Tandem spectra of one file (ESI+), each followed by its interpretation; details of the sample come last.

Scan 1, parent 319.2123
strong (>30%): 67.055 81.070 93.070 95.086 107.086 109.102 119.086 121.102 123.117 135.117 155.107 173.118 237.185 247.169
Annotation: Fragments with one fitting formula: 173.118 C9H17O3+, 155.107 C9H15O2+, 123.117 C9H15+, 119.086 C9H11+, 109.102 C8H13+, 107.086 C8H11+, 95.086 C7H11+, 93.070 C7H9+, 81.070 C6H9+, 67.055 C5H7+. RT 189 s.

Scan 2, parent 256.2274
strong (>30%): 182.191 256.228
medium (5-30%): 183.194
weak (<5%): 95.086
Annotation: Likely formula C15H29NO2 ([M+H]+, ion C15H30NO2+). Estimated probability 0.71. RT 232 s.
Peak formulas, by exact mass: 256.228 precursor | 182.191 C12H24N+

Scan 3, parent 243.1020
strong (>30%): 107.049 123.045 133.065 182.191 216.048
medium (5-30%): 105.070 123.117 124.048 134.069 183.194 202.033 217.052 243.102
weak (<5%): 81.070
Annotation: Likely Equol, Oc1ccc(C2COc3cc(O)ccc3C2)cc1 (C15H14O3, [M+H]+). Estimated probability 0.78. RT 216 s.
Peak formulas, by exact mass: 243.102 precursor | 133.065 C9H9O+ | 123.045 C7H7O2+ | 107.049 C7H7O+ hydroxybenzyl | 105.070 C8H9+ | 81.070 C6H9+
Chance of each structure for C15H14O3 [M+H]+: Equol, Oc1ccc(C2COc3cc(O)ccc3C2)cc1: 0.78 | 7,4'-Dihydroxyflavan, Oc1ccc(C2CCc3ccc(O)cc3O2)cc1: 0.07 | 3-(3-hydroxyphenyl)-3,4-dihydro-2H-1-benzopyran-7-ol, Oc1cccc(C2COc3cc(O)ccc3C2)c1: 0.04 | other: 0.11

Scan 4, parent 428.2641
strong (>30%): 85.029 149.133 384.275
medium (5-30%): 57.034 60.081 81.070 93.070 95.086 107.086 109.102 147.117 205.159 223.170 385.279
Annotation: The ion is C22H38NO7+. This scan alone may not settle the call. Estimated probability 0.92. RT 190 s.
Peak formulas, by exact mass: 384.275 C21H38NO5+ | 223.170 C14H23O2+ | 205.159 C14H21O+ | 149.133 C11H17+ | 147.117 C11H15+ | 109.102 C8H13+ | 107.086 C8H11+ | 95.086 C7H11+ | 93.070 C7H9+ | 85.029 C4H5O2+ | 81.070 C6H9+ | 57.034 C3H5O+

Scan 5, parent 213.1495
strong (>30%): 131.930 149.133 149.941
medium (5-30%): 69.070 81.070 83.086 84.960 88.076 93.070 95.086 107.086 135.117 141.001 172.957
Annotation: The ion is C12H21O3+. Much of the strong signal is not assigned to this ion. RT 229 s.

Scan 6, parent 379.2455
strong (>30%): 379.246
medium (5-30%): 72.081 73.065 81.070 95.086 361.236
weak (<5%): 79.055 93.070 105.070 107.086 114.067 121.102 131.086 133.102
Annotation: Tentative formulas, best first: C18H31N6O3+ (100% of fragment height); C17H35N2O7+ (90% of fragment height). The first would be C18H30N6O3 as [M+H]+. Assuming C18H31N6O3+: fragments: 361.236 C18H29N6O2+, 133.102 C10H13+, 131.086 C10H11+, 121.102 C9H13+, 114.067 C4H8N3O+, 107.086 C8H11+, 105.070 C8H9+, 95.086 C7H11+, 93.070 C7H9+, 81.070 C6H9+, 79.055 C6H7+, 73.065 C4H9O+, 72.081 C4H10N+. Losses from the precursor: H2O to 361.236. RT 215 s.

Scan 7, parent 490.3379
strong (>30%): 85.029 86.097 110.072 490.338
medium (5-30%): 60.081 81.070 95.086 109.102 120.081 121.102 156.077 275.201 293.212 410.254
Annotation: Tentatively the lipid CAR 18:1;O4 (C25H47NO8, [M+H]+). Estimated probability 0.57. RT 190 s.
Peak formulas, by exact mass: 490.338 precursor | 410.254 C22H36NO6+ | 121.102 C9H13+ | 120.081 C8H10N+ | 109.102 C8H13+ | 95.086 C7H11+ | 86.097 C5H12N+ | 85.029 C4H5O2+ | 81.070 C6H9+ | 60.081 C3H10N+

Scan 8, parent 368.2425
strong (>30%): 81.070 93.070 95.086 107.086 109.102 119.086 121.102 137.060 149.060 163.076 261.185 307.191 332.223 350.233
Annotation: Tentative composition C20H34NO5+. This scan alone may not settle the call. Estimated probability 0.75. RT 207 s.
Peak formulas, by exact mass: 350.233 C20H32NO4+ | 332.223 C20H30NO3+ | 307.191 C18H27O4+ | 261.185 C17H25O2+ | 163.076 C10H11O2+ | 149.060 C9H9O2+ | 137.060 C8H9O2+ | 121.102 C9H13+ | 119.086 C9H11+ | 109.102 C8H13+ | 107.086 C8H11+ | 95.086 C7H11+ | 93.070 C7H9+ | 81.070 C6H9+

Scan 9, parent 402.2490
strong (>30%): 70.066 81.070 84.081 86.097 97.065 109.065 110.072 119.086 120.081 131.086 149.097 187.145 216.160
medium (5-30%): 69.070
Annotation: Tentative composition C20H36NO7+. Estimated probability 0.55. RT 169 s.
Peak formulas, by exact mass: 216.160 C11H22NO3+ | 149.097 C10H13O+ | 131.086 C10H11+ | 120.081 C8H10N+ | 119.086 C9H11+ | 109.065 C7H9O+ | 97.065 C6H9O+ | 86.097 C5H12N+ | 84.081 C5H10N+ | 81.070 C6H9+ | 70.066 C4H8N+ | 69.070 C5H9+

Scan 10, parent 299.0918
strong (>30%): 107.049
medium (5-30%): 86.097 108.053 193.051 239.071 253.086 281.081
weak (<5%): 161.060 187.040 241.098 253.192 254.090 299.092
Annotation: Likely formula C17H14O5 ([M+H]+, ion C17H15O5+). Estimated probability 0.87. RT 179 s.
Peak formulas, by exact mass: 299.092 precursor | 281.081 C17H13O4+ | 253.086 C16H13O3+ | 239.071 C15H11O3+ | 193.051 C10H9O4+ | 107.049 C7H7O+
Chance of each structure for C17H14O5 [M+H]+: O=C1C=C(c2ccc(O)cc2O)C(Cc2ccc(O)cc2)O1: 0.50 | Eutypoid D, O=C1OCC(Cc2ccc(O)cc2)=C1c1cc(O)cc(O)c1: 0.04 | O=C(O)C=C1c2ccc(O)cc2OC1Cc1ccc(O)cc1: 0.04 | other: 0.42

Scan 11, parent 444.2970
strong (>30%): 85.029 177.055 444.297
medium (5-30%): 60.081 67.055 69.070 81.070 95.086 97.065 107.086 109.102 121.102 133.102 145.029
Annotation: Tentative composition C23H42NO7+. Estimated probability 0.70. RT 227 s.
Peak formulas, by exact mass: 444.297 precursor | 177.055 C10H9O3+ | 145.029 C9H5O2+ | 133.102 C10H13+ | 121.102 C9H13+ | 109.102 C8H13+ | 107.086 C8H11+ | 97.065 C6H9O+ | 95.086 C7H11+ | 85.029 C4H5O2+ | 81.070 C6H9+ | 69.070 C5H9+ | 67.055 C5H7+ | 60.081 C3H10N+

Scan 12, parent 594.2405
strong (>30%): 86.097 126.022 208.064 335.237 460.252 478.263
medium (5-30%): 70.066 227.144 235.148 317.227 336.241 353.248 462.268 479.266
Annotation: Likely formula C26H43NO10S2 ([M+H]+, ion C26H44NO10S2+). Estimated probability 0.73. RT 182 s.
Peak formulas, by exact mass: 353.248 C24H33O2+ | 335.237 C24H31O+ | 317.227 C24H29+ | 235.148 C18H19+ | 227.144 C16H19O+ | 208.064 C7H14NO4S+ | 126.022 C2H8NO3S+ | 86.097 C5H12N+ | 70.066 C4H8N+

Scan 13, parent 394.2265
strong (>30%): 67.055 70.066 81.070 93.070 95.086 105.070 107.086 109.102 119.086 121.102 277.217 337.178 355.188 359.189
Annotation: Tentative formulas, best first: C18H36NO6S+ (80% of fragment height). Losses from the precursor: H2O + NH3 to 359.189. Fragments with one fitting formula: 121.102 C9H13+, 119.086 C9H11+, 109.102 C8H13+, 107.086 C8H11+, 105.070 C8H9+, 95.086 C7H11+, 93.070 C7H9+, 81.070 C6H9+, 70.066 C4H8N+, 67.055 C5H7+. Often a marker: 70.066 (proline immonium); isomers are possible. RT 234 s.

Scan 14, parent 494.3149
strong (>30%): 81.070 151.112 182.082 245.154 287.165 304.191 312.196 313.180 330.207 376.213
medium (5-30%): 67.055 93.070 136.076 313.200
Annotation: Fragments with one fitting formula: 151.112 C10H15O+, 136.076 C8H10NO+, 93.070 C7H9+, 81.070 C6H9+, 67.055 C5H7+. Often a marker: 136.076 (tyrosine immonium); isomers are possible. RT 214 s.

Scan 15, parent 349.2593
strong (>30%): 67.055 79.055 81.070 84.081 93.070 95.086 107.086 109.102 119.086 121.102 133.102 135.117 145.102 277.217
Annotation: Fragments with one fitting formula: 145.102 C11H13+, 135.117 C10H15+, 133.102 C10H13+, 121.102 C9H13+, 119.086 C9H11+, 109.102 C8H13+, 107.086 C8H11+, 95.086 C7H11+, 93.070 C7H9+, 84.081 C5H10N+, 81.070 C6H9+, 79.055 C6H7+, 67.055 C5H7+. Often a marker: 84.081 (lysine or pipecolate immonium); isomers are possible. RT 181 s.

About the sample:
Species: Mus musculus
Instrument: Q-Exactive
Study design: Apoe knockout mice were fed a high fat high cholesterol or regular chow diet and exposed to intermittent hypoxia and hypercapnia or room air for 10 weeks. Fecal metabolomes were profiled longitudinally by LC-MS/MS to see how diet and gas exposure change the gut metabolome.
Run details: genotype: Apoe knockout; material: feces
Project: ApoEKO IHC mousegut
